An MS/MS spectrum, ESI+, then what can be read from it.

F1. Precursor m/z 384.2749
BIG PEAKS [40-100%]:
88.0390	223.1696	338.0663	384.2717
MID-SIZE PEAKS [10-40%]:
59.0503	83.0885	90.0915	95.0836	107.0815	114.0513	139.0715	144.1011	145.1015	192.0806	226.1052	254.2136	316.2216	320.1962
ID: Small ions: 145.1015 C11H13+, 107.0815 C3H11N2O2+, 90.0915 C4H12NO+, 88.0390 C3H6NO2+, 59.0503 C3H7O+. Retention time: 6.6 min.

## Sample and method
Source given for the study: unidentified soil organisms
Mass spectrometer: TripleTOF 5600
Study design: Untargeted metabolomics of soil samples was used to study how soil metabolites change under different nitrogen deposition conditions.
This injection: material: soil; method: positive mode, TripleTOF 5600
Project: Nitrogen deposition soil samples
Accession: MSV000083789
